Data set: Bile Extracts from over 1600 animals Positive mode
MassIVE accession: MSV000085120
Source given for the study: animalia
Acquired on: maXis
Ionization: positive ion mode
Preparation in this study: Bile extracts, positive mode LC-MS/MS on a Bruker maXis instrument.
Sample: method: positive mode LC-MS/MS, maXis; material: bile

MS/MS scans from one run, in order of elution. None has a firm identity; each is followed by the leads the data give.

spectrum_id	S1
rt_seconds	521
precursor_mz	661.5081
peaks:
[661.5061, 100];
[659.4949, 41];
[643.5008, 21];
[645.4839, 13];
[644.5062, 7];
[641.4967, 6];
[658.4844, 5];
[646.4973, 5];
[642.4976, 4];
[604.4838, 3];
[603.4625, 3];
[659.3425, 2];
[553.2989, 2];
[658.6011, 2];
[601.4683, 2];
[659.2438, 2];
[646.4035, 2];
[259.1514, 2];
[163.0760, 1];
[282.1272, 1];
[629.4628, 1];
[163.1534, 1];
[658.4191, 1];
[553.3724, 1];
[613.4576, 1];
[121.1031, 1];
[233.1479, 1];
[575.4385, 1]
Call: Precursor loses H2O to 643.5008. Formula candidates: C39H69N2O6+, score 0.09; C34H69N4O8+, score 0.08.

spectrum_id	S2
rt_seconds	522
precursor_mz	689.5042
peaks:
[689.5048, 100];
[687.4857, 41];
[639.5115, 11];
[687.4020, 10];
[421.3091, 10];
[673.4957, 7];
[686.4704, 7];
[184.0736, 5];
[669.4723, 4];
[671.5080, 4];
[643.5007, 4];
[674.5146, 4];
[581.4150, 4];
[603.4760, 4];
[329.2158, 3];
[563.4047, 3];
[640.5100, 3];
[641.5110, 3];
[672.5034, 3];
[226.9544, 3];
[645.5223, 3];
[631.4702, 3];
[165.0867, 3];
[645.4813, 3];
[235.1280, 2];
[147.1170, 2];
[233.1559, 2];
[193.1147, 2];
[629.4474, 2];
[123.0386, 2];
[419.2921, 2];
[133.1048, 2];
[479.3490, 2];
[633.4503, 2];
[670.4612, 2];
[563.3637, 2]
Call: Precursor loses CH2O2 to 643.5007. By mass alone: 147.1170 C11H15+.

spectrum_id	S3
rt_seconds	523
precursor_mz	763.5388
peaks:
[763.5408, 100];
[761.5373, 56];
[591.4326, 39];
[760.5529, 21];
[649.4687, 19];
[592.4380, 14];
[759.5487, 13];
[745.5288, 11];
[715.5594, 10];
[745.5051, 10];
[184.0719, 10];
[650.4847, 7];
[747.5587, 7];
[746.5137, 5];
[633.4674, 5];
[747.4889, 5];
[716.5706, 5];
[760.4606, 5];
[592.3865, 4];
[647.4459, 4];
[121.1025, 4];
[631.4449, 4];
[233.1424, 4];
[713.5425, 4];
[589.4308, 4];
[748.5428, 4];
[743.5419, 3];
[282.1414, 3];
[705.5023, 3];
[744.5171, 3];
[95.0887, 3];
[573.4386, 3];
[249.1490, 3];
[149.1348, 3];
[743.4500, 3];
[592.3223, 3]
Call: Precursor loses H2O to 745.5288. By mass alone: 121.1025 C9H13+.

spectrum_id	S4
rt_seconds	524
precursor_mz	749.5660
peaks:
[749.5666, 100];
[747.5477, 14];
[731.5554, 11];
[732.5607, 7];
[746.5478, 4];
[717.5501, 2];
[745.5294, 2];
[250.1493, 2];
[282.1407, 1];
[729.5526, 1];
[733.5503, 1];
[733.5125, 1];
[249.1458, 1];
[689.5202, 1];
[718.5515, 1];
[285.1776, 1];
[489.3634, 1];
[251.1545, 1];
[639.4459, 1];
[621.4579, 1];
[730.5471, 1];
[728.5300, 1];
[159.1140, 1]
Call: Precursor loses H2O to 731.5554. Formula candidates: C43H77N2O8+, score 0.56. Top candidate: [M+H]+ of C43H76N2O8. Assuming C43H77N2O8+: main product ions: 731.5554 C43H75N2O7+, 285.1776 C14H25N2O4+.

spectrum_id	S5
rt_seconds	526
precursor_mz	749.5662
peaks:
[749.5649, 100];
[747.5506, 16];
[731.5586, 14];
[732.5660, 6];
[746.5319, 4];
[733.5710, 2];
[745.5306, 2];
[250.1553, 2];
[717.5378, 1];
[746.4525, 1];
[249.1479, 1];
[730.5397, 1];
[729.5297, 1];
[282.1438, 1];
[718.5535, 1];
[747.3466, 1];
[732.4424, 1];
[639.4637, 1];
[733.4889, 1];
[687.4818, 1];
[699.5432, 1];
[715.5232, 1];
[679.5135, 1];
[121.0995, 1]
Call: Precursor loses H2O to 731.5586. Formula candidates: C43H77N2O8+, score 0.67. Top candidate: [M+H]+ of C43H76N2O8. Assuming C43H77N2O8+: assigned ions: 731.5586 C43H75N2O7+, 717.5378 C42H73N2O7+, 639.4637 C40H63O6+, 249.1479 C15H21O3+.

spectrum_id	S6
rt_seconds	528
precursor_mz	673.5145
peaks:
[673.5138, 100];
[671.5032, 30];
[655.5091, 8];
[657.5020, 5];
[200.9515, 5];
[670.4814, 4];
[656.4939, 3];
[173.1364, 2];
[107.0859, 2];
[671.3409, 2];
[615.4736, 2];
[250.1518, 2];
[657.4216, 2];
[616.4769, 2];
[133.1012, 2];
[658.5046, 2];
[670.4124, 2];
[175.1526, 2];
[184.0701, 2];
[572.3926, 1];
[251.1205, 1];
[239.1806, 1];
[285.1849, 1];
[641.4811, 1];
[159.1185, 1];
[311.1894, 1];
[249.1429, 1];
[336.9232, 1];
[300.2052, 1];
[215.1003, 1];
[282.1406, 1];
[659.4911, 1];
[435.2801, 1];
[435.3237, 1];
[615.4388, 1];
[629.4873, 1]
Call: Precursor loses H2O to 655.5091. By mass alone: 133.1012 C10H13+, 107.0859 C8H11+.

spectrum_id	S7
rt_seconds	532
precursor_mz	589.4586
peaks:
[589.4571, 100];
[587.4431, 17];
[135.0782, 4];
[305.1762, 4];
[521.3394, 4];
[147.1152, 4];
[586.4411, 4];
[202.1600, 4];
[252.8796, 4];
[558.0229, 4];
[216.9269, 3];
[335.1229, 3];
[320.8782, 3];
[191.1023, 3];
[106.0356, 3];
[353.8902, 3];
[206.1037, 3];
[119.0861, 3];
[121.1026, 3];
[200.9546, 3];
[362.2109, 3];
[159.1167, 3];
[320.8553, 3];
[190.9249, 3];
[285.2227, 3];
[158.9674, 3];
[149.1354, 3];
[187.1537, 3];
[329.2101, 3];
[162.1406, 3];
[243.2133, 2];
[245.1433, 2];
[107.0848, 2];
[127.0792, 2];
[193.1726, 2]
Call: Ion formula probably C38H62NaO3+. Another ion of the same compound would help confirm this.

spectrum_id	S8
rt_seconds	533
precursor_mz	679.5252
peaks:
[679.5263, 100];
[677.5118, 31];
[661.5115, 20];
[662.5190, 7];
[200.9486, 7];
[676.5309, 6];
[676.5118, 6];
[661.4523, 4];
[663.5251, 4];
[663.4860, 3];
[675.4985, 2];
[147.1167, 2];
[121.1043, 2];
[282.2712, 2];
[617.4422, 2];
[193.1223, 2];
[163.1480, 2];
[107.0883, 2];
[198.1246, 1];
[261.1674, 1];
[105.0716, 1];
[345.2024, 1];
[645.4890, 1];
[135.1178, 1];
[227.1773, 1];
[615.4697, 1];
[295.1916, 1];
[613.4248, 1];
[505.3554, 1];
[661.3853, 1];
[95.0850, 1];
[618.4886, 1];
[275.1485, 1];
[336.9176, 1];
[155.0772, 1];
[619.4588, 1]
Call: Ion formula probably C44H71O5+. Another ion of the same compound would help confirm this.

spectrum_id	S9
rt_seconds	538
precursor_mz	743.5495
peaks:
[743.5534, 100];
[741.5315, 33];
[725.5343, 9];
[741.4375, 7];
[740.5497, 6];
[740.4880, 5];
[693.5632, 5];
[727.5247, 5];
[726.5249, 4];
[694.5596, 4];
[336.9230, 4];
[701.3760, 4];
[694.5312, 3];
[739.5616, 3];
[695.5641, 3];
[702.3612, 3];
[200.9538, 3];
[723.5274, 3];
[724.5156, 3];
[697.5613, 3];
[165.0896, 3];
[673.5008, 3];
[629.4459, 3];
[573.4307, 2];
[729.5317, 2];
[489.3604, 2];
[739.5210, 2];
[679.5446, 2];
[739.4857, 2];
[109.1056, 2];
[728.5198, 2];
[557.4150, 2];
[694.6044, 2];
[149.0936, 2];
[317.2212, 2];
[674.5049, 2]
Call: Ion formula probably C42H80O8P+. Another ion of the same compound would help confirm this.

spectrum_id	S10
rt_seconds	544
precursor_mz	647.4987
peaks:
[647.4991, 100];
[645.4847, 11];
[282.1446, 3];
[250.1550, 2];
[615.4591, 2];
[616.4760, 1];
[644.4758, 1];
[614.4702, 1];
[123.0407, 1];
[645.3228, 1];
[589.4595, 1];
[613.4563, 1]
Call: Formula candidates: C38H67N2O6+, score 0.10.

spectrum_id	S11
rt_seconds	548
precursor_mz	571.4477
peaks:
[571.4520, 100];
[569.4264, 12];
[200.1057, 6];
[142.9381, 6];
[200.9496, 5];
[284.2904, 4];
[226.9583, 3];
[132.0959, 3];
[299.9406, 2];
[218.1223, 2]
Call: Ion formula probably C35H64KO3+. Another ion of the same compound would help confirm this.

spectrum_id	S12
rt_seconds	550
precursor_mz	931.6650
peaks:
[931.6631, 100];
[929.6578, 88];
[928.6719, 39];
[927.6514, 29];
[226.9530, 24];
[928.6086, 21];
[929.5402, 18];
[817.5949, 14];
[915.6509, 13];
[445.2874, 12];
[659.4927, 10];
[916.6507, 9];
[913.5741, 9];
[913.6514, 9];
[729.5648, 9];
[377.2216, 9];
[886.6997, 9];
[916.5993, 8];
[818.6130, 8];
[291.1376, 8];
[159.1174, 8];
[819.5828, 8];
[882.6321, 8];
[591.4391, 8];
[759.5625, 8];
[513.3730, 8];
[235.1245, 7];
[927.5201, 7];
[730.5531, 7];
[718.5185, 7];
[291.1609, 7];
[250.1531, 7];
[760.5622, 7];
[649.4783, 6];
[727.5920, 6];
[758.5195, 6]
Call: Precursor loses H2O to 913.6514. By mass alone: 159.1174 C12H15+.

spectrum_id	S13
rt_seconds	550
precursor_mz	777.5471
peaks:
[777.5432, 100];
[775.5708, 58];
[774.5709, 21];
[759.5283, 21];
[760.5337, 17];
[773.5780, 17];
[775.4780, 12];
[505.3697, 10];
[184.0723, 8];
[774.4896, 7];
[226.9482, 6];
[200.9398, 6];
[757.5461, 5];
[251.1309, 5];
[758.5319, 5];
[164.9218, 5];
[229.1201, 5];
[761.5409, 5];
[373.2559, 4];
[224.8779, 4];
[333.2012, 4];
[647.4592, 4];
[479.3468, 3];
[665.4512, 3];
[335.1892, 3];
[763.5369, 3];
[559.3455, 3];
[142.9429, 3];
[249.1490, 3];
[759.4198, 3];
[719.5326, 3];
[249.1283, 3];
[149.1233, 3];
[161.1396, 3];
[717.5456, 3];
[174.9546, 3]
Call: Ion formula probably C45H78O8P+. Another ion of the same compound would help confirm this.

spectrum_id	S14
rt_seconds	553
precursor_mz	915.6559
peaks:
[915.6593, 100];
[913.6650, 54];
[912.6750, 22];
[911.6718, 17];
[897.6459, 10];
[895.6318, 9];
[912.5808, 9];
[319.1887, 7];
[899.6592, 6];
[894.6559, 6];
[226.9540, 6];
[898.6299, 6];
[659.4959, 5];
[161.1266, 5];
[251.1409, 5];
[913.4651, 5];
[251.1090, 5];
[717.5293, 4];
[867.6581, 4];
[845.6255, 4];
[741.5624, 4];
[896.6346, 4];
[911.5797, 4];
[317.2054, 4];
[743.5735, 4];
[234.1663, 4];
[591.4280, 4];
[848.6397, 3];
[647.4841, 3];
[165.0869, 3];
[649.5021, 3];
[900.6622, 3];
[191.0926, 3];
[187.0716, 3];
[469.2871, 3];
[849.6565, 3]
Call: Precursor loses NH3 to 898.6299, H2O to 897.6459.

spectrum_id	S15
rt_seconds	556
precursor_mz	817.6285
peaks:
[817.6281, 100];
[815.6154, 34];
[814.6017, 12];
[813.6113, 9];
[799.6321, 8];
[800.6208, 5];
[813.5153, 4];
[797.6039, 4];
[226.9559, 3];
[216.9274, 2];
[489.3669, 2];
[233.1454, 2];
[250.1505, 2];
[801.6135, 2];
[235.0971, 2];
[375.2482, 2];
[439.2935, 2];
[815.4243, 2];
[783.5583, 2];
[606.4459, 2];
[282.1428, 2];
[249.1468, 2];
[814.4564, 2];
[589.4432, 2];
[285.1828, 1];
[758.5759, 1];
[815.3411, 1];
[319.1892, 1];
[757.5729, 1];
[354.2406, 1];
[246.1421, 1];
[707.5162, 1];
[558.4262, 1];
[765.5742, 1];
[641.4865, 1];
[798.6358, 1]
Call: Ion formula probably C45H88N2O8P+. The selected precursor is its M+2 isotope peak.

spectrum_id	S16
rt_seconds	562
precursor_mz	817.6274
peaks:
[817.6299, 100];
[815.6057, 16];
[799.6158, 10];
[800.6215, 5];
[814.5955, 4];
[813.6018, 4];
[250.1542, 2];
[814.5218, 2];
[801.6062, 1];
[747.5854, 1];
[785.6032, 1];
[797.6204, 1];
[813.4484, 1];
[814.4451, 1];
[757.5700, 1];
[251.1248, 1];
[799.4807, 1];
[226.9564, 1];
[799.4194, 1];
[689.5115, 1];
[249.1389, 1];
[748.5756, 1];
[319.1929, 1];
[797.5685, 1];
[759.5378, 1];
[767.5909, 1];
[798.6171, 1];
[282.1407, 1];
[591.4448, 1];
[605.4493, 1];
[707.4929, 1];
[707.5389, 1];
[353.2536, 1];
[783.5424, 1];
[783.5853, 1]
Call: Ion formula probably C45H88N2O8P+. The selected precursor is its M+2 isotope peak.
